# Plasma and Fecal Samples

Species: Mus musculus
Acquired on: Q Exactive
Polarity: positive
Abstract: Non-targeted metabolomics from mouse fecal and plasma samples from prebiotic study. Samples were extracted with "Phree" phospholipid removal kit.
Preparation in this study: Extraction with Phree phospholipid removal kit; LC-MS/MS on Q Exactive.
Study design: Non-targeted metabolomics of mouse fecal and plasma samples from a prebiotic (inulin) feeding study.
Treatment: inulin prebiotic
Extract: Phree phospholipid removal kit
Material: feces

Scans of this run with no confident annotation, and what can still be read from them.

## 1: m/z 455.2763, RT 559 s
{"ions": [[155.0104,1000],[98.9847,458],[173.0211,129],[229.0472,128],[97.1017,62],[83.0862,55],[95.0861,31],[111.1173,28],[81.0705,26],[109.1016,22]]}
Main product ions: 173.0211 C3H10O6P+, 155.0104 C3H8O5P+, 98.9847 H4O4P+. A weak lead: LPG O-15:1, C21H43O8P, [M+H]+.

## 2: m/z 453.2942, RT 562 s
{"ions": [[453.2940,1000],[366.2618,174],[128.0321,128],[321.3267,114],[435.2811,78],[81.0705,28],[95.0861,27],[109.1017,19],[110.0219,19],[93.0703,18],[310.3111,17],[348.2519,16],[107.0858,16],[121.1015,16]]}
Likely formula C22H42N2O6 ([M+Na]+, ion C22H42N2NaO6+). Class: Carboxylic acids and derivatives. This scan alone may not settle the call.
Possible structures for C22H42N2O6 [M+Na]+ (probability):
  N-3-hydroxy-13-methyl-hexadecanoyl glycyl-serine, CC(C)CCCCCCCCCCCC(O)CC(=O)NCC(=O)NC(CO)C(=O)O 30%
  CCCCCCCCCCCCCCC(O)CC(=O)NCC(=O)NC(CO)C(=O)O (in silico) 4%
  not listed 66%

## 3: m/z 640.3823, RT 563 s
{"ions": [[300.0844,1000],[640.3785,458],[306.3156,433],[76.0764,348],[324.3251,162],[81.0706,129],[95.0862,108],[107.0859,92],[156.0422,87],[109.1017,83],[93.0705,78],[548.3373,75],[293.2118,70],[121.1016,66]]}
By mass alone: 121.1016 C9H13+, 109.1017 C8H13+, 107.0859 C8H11+, 95.0862 C7H11+, 93.0705 C7H9+, 81.0706 C6H9+, 76.0764 C3H10NO+. Ranked ion formulas (unconfirmed): C35H55NNaO8+, score 0.13.

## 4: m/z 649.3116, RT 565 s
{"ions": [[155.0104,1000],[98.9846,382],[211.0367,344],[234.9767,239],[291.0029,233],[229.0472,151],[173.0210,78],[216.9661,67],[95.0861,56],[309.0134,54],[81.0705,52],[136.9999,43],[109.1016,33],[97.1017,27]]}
Fragments: 211.0367 C6H12O6P+, 155.0104 C3H8O5P+, 98.9846 H4O4P+. Tentative composition C27H55O13P2+. Class: Glycerophospholipids.

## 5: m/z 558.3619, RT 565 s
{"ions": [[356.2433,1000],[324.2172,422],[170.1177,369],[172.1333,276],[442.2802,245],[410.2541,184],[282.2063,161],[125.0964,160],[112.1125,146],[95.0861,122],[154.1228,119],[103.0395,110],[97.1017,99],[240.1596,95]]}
By mass alone: 154.1228 C9H16NO+, 125.0964 C8H13O+, 112.1125 C7H14N+, 103.0395 C4H7O3+, 97.1017 C7H13+, 95.0861 C7H11+. Ranked ion formulas (unconfirmed): C29H52NO9+, score 0.22.

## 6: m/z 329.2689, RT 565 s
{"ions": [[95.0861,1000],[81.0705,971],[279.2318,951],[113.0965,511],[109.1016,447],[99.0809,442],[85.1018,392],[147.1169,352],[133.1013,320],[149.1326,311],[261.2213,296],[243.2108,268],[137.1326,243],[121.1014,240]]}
Fragment formulas: 279.2318 C18H31O2+, 113.0965 C7H13O+, 95.0861 C7H11+, 81.0705 C6H9+. A weak lead: FA 18:1;O2 methyl ester, C19H36O4, [M+H]+.

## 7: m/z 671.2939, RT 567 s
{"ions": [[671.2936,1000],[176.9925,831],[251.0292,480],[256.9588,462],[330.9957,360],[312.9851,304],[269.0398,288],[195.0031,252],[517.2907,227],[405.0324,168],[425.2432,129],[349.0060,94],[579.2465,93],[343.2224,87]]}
Fragment formulas: 256.9588 C3H8NaO8P2+, 251.0292 C6H13NaO7P+, 176.9925 C3H7NaO5P+. Likely formula C27H54O13P2 ([M+Na]+, ion C27H54NaO13P2+). Class: Glycerophospholipids.

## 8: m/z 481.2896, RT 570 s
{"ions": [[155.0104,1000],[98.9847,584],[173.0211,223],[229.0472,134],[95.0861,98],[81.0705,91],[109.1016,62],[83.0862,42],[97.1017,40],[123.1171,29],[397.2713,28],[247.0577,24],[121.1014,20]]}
Fragment formulas: 155.0104 C3H8O5P+, 98.9847 H4O4P+. A weak lead: LPG O-17:2, C23H45O8P, [M+H]+.

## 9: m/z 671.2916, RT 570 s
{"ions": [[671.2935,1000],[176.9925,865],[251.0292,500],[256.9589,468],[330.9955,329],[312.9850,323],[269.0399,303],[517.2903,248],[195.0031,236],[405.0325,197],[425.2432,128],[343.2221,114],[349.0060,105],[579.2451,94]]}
Main product ions: 312.9850 C6H12NaO9P2+, 256.9589 C3H8NaO8P2+, 251.0292 C6H13NaO7P+, 176.9925 C3H7NaO5P+. Likely formula C27H54O13P2 ([M+Na]+, ion C27H54NaO13P2+). Class: Glycerophospholipids.

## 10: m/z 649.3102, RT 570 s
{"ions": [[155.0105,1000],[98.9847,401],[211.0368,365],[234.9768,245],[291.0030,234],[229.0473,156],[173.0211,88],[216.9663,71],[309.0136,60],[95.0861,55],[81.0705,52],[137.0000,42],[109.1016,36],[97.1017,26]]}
Main product ions: 291.0030 C6H13O9P2+, 234.9768 C3H9O8P2+, 229.0473 C6H14O7P+, 211.0368 C6H12O6P+, 155.0105 C3H8O5P+, 98.9847 H4O4P+. Tentative composition C27H55O13P2+. Class: Glycerophospholipids.

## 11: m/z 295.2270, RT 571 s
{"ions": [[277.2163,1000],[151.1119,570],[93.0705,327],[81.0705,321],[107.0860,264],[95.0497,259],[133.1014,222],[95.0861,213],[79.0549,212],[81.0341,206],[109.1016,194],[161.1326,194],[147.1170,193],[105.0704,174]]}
Precursor loses H2O to 277.2163. Likely formula C18H30O3 ([M+H]+, ion C18H31O3+). Class: Fatty Acyls.

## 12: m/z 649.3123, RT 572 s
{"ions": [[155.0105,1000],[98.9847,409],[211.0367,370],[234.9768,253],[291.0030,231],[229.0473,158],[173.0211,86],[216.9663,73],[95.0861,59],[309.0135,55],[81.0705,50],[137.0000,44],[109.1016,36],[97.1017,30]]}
Assigned ions: 155.0105 C3H8O5P+, 98.9847 H4O4P+. Tentative composition C27H55O13P2+. Class: Glycerophospholipids.

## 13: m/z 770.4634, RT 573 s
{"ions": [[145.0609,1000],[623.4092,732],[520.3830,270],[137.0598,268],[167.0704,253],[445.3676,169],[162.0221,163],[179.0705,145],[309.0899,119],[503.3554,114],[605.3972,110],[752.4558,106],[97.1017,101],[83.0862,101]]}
Precursor loses H2O to 752.4558. By mass alone: 145.0609 C5H9N2O3+, 97.1017 C7H13+, 83.0862 C6H11+.

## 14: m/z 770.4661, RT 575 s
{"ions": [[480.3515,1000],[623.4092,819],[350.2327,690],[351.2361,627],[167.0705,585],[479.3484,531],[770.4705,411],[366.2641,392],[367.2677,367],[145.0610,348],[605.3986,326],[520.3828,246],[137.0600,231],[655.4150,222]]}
By mass alone: 145.0610 C5H9N2O3+.

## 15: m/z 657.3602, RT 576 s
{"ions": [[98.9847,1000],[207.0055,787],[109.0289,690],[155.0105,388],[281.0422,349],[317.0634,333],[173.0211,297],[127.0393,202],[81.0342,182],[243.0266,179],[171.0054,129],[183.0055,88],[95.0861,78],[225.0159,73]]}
By mass alone: 127.0393 C6H7O3+, 109.0289 C6H5O2+, 95.0861 C7H11+, 81.0342 C5H5O+. Ranked ion formulas (unconfirmed): C35H54NaO10+, score 0.19.
